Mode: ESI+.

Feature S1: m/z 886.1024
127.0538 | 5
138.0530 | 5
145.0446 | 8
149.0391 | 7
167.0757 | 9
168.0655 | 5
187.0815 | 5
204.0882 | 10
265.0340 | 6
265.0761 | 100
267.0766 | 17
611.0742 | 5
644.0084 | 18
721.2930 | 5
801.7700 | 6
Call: Small ions: 168.0655 C8H10NO3+, 127.0538 C10H7+. Retention 1.2 min.

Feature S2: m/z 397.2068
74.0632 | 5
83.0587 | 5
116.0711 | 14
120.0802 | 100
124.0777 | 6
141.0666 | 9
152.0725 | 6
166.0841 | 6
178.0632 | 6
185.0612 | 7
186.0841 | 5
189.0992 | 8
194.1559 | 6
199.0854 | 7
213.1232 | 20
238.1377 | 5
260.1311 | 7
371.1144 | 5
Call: Small ions: 120.0802 C8H10N+, 116.0711 C5H10NO2+. Retention 2.7 min.

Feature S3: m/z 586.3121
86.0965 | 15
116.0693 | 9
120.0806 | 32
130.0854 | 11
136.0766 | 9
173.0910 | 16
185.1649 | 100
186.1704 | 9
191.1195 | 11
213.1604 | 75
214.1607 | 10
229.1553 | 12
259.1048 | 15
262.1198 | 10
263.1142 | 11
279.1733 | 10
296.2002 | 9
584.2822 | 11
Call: Small ions: 173.0910 C7H13N2O3+, 120.0806 C8H10N+, 116.0693 C5H10NO2+, 86.0965 C5H12N+. Retention 4.5 min.

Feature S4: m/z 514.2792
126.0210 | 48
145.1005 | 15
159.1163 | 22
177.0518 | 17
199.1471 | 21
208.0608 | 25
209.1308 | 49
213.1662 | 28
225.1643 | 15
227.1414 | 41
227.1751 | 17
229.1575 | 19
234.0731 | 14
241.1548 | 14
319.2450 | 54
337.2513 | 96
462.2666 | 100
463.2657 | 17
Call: Composition C26H44NO7S+; not identified further. Likely class: Steroids and steroid derivatives. Retention 4.5 min.
Peak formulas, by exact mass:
m/z 126.0210 C2H8NO3S+
m/z 145.1005 C11H13+
m/z 159.1163 C12H15+
m/z 199.1471 C15H19+
m/z 208.0608 C10H10NO4+
m/z 209.1308 C16H17+
m/z 213.1662 C13H25S+
m/z 225.1643 C17H21+
m/z 227.1414 C16H19O+
m/z 229.1575 C16H21O+
m/z 337.2513 C24H33O+ (loss of C2H11NO6S)
m/z 463.2657 C26H39O7+ (loss of H5NS)

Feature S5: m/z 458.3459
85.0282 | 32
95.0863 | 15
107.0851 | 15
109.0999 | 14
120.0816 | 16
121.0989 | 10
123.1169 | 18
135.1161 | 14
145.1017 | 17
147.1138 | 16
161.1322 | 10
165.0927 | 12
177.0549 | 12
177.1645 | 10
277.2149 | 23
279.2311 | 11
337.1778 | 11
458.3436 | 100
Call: Small ions: 161.1322 C12H17+, 145.1017 C11H13+, 135.1161 C10H15+, 123.1169 C9H15+, 107.0851 C8H11+, 95.0863 C7H11+, 85.0282 C4H5O2+. Retention 5.4 min.

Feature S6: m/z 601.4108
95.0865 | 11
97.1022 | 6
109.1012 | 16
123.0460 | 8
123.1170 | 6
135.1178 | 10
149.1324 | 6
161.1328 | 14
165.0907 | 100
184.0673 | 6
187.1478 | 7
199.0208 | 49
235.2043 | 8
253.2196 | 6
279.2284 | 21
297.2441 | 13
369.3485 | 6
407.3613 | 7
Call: Ion formula probably C36H57O7+. Retention 7.6 min.
Peak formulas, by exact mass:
m/z 109.1012 C8H13+
m/z 123.1170 C9H15+
m/z 149.1324 C11H17+
m/z 161.1328 C12H17+
m/z 165.0907 C10H13O2+
m/z 187.1478 C14H19+
m/z 235.2043 C16H27O+
m/z 369.3485 C27H45+

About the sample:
Species: Mus musculus
Mass spectrometer: maXis
Preparation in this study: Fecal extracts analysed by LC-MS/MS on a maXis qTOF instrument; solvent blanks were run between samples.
Method: maXis qTOF, LC-MS/MS
Treatment: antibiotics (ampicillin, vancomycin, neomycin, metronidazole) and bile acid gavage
Material: feces
Title: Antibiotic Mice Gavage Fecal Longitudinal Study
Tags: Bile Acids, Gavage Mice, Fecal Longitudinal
